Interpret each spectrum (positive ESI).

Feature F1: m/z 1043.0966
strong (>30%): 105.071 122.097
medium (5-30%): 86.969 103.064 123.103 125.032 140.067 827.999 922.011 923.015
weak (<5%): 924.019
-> By mass alone: 122.097 C8H12N+, 105.071 C8H9+. It comes off at 0.7 min.

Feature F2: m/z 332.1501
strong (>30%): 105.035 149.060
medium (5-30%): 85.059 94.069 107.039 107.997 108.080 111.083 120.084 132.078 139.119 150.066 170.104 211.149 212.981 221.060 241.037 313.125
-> Tentative composition C18H22NO5+. It comes off at 2.9 min.

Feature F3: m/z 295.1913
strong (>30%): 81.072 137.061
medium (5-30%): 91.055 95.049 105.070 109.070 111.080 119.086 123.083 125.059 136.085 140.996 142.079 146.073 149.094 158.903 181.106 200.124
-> Tentative composition C17H27O4+. It comes off at 5.9 min.

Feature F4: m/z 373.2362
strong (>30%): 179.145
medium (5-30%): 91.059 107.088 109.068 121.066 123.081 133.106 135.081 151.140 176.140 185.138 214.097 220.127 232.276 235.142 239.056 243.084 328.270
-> Peaks explained: 135.081 C9H11O+, 123.081 C8H11O+. Tentative composition C23H33O4+. Much of the strong signal is not assigned to this ion. It comes off at 7.5 min.

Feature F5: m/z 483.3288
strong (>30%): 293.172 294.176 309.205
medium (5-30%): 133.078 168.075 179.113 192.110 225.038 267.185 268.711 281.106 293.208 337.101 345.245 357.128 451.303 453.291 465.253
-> Precursor loses CH4O to 451.303. It comes off at 8.0 min.

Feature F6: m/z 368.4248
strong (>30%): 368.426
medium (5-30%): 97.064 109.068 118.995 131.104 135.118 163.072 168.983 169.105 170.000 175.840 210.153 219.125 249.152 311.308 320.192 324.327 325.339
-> Tentative composition C25H54N+. It comes off at 8.0 min.

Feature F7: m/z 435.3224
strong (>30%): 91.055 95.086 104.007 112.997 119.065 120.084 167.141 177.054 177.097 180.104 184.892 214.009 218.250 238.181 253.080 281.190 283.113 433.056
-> Tentative composition C30H43O2+. The call may need more than this one scan. Much of the strong signal is not assigned to this ion. It comes off at 8.8 min.

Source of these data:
Species: Porites
MS platform: maXis
Study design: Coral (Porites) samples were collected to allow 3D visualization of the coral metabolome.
This injection: material: coral tissue
Dataset: 3D Coral Metabolomics
